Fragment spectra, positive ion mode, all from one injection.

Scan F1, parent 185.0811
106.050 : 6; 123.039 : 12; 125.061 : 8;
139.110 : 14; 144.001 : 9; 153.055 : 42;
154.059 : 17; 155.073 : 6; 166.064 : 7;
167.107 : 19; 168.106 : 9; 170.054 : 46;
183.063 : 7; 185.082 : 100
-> Neutral losses: CH4O to 153.055, C2H4O2 to 125.061. Fragments with one fitting formula: 153.055 C8H9O3+. tR 253 s.

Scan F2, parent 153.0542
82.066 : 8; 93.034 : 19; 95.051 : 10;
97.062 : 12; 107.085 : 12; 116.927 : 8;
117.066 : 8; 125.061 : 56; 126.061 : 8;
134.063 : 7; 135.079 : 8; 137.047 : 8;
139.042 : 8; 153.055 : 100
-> C8H9O3+; most likely C8H8O3 as [M+H]+. No structure assigned. tR 146 s.

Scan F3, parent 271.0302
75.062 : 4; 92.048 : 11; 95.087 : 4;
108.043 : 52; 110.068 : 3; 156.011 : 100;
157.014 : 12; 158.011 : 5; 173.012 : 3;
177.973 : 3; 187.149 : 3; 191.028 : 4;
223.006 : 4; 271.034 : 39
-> Ranked ion formulas (unconfirmed): C11H12ClN2O2S+ (39% of fragment height). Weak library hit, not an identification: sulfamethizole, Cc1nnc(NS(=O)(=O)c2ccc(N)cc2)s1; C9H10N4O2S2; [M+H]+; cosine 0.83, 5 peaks. tR 170 s.

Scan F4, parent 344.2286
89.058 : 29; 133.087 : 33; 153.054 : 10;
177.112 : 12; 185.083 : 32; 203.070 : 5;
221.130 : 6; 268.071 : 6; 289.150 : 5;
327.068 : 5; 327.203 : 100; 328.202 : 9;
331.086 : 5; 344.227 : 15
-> Neutral losses: NH3 to 327.203. tR 175 s.

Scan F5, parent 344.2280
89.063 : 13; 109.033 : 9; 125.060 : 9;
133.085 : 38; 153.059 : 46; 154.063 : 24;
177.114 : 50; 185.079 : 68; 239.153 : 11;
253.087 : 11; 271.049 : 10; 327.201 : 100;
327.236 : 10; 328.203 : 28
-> Best ion formula, uncertain: C14H34NO8+. Another ion of the same compound would help confirm this. tR 173 s.

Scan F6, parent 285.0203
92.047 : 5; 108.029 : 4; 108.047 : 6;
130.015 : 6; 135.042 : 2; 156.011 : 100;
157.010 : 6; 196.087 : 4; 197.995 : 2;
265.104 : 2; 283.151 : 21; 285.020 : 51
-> [M+H]+ of C10H9ClN4O2S, probably Sulfachloropyridazine, Nc1ccc(S(=O)(=O)Nc2ccc(Cl)nn2)cc1. Likely class: Benzene and substituted derivatives. A better scan would help confirm this. (p = 0.74). tR 244 s.
Peak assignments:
- 285.020 precursor
- 156.011 C6H6NO2S+ (piece *S(=O)(=O)c1ccc(N)cc1)
Ranked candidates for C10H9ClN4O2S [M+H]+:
- 0.74 Sulfachloropyridazine, Nc1ccc(S(=O)(=O)Nc2ccc(Cl)nn2)cc1
- 0.14 Sulfaclozine, Nc1ccc(S(=O)(=O)Nc2cncc(Cl)n2)cc1
- 0.12 something else

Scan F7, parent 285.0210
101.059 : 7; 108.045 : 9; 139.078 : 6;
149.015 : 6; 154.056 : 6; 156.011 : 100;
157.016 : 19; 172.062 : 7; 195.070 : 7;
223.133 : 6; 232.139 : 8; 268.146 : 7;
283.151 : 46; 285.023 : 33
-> [M+H]+ of C10H9ClN4O2S; best candidate, uncertain: Sulfachloropyridazine, Nc1ccc(S(=O)(=O)Nc2ccc(Cl)nn2)cc1. (p = 0.56). tR 229 s.
Peak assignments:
- 285.023 precursor
- 156.011 C6H6NO2S+
- 108.045 C6H6NO+
Ranked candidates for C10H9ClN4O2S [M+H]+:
- 0.56 Sulfachloropyridazine, Nc1ccc(S(=O)(=O)Nc2ccc(Cl)nn2)cc1
- 0.38 Sulfaclozine, Nc1ccc(S(=O)(=O)Nc2cncc(Cl)n2)cc1
- 0.06 something else

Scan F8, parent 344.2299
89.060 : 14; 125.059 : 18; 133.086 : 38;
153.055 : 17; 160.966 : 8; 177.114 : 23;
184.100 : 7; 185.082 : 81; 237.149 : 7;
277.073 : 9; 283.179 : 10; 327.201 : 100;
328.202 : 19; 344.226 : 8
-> Fragments with one fitting formula: 133.086 C6H13O3+, 89.060 C4H9O2+. tR 172 s.

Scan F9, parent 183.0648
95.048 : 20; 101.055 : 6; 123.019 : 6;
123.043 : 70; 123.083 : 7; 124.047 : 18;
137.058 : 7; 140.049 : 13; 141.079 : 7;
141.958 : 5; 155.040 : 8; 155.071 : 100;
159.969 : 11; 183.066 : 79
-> [M+H]+ of C9H10O4, probably Syringaldehyde, COc1cc(C=O)cc(OC)c1O. tR 239 s.

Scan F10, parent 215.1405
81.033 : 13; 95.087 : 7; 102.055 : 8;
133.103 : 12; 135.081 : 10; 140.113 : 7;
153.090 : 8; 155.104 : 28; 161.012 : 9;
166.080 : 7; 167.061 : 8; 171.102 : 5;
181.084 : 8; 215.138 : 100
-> Fragments with one fitting formula: 135.081 C9H11O+, 102.055 C4H8NO2+, 81.033 C5H5O+. tR 157 s.

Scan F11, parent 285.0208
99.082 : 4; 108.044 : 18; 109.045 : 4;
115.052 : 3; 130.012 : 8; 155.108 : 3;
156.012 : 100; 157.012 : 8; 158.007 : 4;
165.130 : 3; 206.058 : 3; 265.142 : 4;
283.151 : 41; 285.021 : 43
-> [M+H]+ of C10H9ClN4O2S; best candidate, uncertain: Sulfachloropyridazine, Nc1ccc(S(=O)(=O)Nc2ccc(Cl)nn2)cc1. Likely class: Benzene and substituted derivatives. A better scan would help confirm this. (p = 0.52). tR 234 s.
Peak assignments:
- 285.021 precursor
- 156.012 C6H6NO2S+
- 108.044 C6H6NO+
Ranked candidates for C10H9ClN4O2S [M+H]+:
- 0.52 Sulfachloropyridazine, Nc1ccc(S(=O)(=O)Nc2ccc(Cl)nn2)cc1
- 0.24 Sulfaclozine, Nc1ccc(S(=O)(=O)Nc2cncc(Cl)n2)cc1
- 0.24 something else

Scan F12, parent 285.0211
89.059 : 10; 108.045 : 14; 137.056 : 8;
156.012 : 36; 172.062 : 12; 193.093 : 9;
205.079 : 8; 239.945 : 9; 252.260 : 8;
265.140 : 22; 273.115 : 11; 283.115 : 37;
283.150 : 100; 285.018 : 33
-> Best ion formula, uncertain: C10H10ClN4O2S+. Some main peaks are unassigned, so the spectrum may be mixed. tR 229 s.

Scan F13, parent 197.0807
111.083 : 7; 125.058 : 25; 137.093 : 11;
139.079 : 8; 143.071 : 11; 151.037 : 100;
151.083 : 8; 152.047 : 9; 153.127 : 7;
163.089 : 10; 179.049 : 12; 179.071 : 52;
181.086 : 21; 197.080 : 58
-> Composition C10H13O4+; not identified further. A better scan would help confirm this. tR 115 s.

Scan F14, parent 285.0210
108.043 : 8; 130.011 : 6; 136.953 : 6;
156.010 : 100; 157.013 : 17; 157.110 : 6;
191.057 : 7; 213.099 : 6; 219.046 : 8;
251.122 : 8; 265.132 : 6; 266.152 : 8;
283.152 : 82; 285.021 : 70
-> [M+H]+ of C10H9ClN4O2S; best candidate, uncertain: Sulfachloropyridazine, Nc1ccc(S(=O)(=O)Nc2ccc(Cl)nn2)cc1. Likely class: Benzene and substituted derivatives. (p = 0.56). tR 231 s.
Peak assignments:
- 285.021 precursor
- 156.010 C4H4N4OS+•
Ranked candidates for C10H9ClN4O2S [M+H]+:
- 0.56 Sulfachloropyridazine, Nc1ccc(S(=O)(=O)Nc2ccc(Cl)nn2)cc1
- 0.29 Sulfaclozine, Nc1ccc(S(=O)(=O)Nc2cncc(Cl)n2)cc1
- 0.15 something else

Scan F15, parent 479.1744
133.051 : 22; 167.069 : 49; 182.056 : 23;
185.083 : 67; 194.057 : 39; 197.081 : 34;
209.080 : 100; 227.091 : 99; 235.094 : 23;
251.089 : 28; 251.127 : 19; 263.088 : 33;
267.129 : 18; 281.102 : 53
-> Likely Kelampayoside A, COc1cc(OC2OC(COC3OCC(O)(CO)C3O)C(O)C(O)C2O)cc(OC)c1OC or a close isomer (C20H30O13, [M+H]+). Likely class: Organooxygen compounds. (p = 0.84). tR 173 s.
Peak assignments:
- 281.102 C14H17O6+
- 251.127 C14H19O4+
- 227.091 C11H15O5+
- 209.080 C11H13O4+
- 197.081 C10H13O4+
- 194.057 C10H10O4+•
- 182.056 C9H10O4+•
- 167.069 C9H11O3+
Ranked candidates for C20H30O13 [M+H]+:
- 0.23 Kelampayoside A, COc1cc(OC2OC(COC3OCC(O)(CO)C3O)C(O)C(O)C2O)cc(OC)c1OC
- 0.03 COc1cc(OC2OC(COC3OCC(O)C(O)C3O)C(O)C(O)C2O)cc(OC)c1OC
- 0.74 something else

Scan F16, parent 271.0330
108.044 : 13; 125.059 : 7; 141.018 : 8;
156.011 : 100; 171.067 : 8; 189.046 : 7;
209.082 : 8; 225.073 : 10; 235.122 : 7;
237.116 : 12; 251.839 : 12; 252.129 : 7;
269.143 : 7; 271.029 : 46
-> [M+H]+ of C9H10N4O2S2; best candidate, uncertain: sulfamethizole, Cc1nnc(NS(=O)(=O)c2ccc(N)cc2)s1. A better scan would help confirm this. (p = 0.52). tR 152 s.
Peak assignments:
- 271.029 precursor
- 171.067 C9H7N4+ (H4O2S2 lost)
- 156.011 C6H6NO2S+
- 125.059 C7H9O2+
- 108.044 C6H6NO+
Ranked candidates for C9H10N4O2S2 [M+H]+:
- 0.52 sulfamethizole, Cc1nnc(NS(=O)(=O)c2ccc(N)cc2)s1
- 0.48 something else

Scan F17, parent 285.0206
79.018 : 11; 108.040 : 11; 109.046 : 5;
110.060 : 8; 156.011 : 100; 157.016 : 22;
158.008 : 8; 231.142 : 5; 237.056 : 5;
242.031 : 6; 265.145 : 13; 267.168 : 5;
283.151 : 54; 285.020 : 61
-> [M+H]+ of C10H9ClN4O2S, probably Sulfachloropyridazine, Nc1ccc(S(=O)(=O)Nc2ccc(Cl)nn2)cc1. Likely class: Benzene and substituted derivatives. (p = 0.74). tR 232 s.
Peak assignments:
- 285.020 precursor
- 156.011 C6H6NO2S+ (piece *S(=O)(=O)c1ccc(N)cc1)
- 110.060 C6H8NO+
- 79.018 C5H3O+
Ranked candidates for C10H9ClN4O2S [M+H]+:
- 0.74 Sulfachloropyridazine, Nc1ccc(S(=O)(=O)Nc2ccc(Cl)nn2)cc1
- 0.15 Sulfaclozine, Nc1ccc(S(=O)(=O)Nc2cncc(Cl)n2)cc1
- 0.11 something else

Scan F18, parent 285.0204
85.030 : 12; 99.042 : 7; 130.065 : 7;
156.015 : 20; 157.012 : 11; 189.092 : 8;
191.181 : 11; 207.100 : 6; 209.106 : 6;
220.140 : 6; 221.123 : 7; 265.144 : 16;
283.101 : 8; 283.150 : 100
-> Best ion formula, uncertain: C10H10ClN4O2S+. Some main peaks are unassigned, so the spectrum may be mixed. tR 228 s.

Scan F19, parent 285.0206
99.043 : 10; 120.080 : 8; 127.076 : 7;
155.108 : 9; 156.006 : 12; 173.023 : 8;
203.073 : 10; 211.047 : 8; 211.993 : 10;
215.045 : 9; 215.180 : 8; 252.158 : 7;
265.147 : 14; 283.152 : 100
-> Best ion formula, uncertain: C10H10ClN4O2S+. Some main peaks are unassigned, so the spectrum may be mixed. tR 227 s.

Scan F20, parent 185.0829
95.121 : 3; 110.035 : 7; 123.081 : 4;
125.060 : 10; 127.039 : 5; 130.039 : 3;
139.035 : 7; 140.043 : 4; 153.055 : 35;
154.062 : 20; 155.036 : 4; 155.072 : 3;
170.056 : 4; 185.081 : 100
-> Fragments with one fitting formula: 130.039 C7H4N3+, 127.039 C6H7O3+, 125.060 C7H9O2+. tR 111 s.

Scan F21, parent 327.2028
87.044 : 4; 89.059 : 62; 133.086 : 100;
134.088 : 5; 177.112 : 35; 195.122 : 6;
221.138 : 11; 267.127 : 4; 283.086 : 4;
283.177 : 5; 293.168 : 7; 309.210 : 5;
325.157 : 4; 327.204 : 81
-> Fragments with one fitting formula: 133.086 C6H13O3+, 89.059 C4H9O2+. Ranked ion formulas (unconfirmed): C15H27N4O4+ (51% of fragment height); C14H31O8+ (53% of fragment height). tR 210 s.

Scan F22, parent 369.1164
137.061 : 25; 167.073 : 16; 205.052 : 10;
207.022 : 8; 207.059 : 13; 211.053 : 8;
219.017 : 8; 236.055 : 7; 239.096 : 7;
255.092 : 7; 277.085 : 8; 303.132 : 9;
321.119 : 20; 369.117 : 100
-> Best ion formula, uncertain: C15H22NaO9+. A better scan would help confirm this. tR 108 s.

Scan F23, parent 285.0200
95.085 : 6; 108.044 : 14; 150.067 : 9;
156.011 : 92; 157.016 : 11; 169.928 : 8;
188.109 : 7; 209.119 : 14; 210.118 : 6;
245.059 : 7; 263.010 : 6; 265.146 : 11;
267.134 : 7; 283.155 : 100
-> Best ion formula, uncertain: C10H10ClN4O2S+. tR 230 s.

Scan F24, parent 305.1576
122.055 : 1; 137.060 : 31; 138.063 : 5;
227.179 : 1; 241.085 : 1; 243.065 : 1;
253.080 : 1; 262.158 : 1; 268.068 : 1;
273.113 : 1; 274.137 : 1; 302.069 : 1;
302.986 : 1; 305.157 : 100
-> Likely Hexaethylene glycol, OCCOCCOCCOCCOCCOCCO or a close isomer (C12H26O7, [M+Na]+). Another ion of the same compound would help confirm this. (p = 0.76). tR 108 s.
Peak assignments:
- 305.157 precursor
- 137.060 C8H9O2+

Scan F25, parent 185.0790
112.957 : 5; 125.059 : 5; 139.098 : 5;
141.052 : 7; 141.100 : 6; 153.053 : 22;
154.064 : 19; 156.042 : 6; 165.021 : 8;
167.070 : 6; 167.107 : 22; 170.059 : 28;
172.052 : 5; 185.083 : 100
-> Neutral losses: CH4O to 153.053. tR 250 s.

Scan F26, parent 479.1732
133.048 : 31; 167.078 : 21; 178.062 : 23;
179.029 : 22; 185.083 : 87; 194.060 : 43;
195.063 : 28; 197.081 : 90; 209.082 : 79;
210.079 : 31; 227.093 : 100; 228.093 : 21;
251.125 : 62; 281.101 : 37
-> Best ion formula, uncertain: C20H31O13+. A better scan would help confirm this. tR 168 s.

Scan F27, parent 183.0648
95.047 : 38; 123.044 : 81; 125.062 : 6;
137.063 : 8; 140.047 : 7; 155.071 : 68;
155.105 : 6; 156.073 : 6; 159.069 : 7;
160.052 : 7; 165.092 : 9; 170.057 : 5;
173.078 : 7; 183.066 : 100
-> [M+H]+ of C9H10O4, probably Syringaldehyde, COc1cc(C=O)cc(OC)c1O. Likely class: Phenols. A better scan would help confirm this. (p = 0.77). tR 236 s.
Peak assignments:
- 155.071 C8H11O3+ (CO lost)
- 123.044 C7H7O2+ (C2H4O2 lost)
Ranked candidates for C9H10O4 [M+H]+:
- 0.77 Syringaldehyde, COc1cc(C=O)cc(OC)c1O
- 0.23 something else

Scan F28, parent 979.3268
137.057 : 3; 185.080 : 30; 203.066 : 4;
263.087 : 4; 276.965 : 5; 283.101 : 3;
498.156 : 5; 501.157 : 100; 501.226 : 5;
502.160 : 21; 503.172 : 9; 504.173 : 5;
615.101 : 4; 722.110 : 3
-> Best ion formula, uncertain: C40H60NaO26+. (p = 0.55). tR 137 s.
Peak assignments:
- 501.157 C20H30NaO13+
- 276.965 C2H6NaO14+
- 185.080 C9H13O4+

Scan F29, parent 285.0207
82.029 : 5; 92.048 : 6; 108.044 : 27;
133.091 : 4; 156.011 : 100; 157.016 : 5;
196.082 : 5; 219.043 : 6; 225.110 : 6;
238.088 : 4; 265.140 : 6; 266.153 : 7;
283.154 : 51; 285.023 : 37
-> [M+H]+ of C10H9ClN4O2S, probably Sulfachloropyridazine, Nc1ccc(S(=O)(=O)Nc2ccc(Cl)nn2)cc1. Likely class: Benzene and substituted derivatives. (p = 0.75). tR 233 s.
Peak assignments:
- 285.023 precursor
- 219.043 C10H8ClN4+ (H2O2S lost)
- 156.011 C6H6NO2S+ (piece *S(=O)(=O)c1ccc(N)cc1)
- 108.044 C6H6NO+
- 82.029 C4H4NO+
Ranked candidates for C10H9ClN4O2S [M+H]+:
- 0.75 Sulfachloropyridazine, Nc1ccc(S(=O)(=O)Nc2ccc(Cl)nn2)cc1
- 0.15 Sulfaclozine, Nc1ccc(S(=O)(=O)Nc2cncc(Cl)n2)cc1
- 0.10 something else
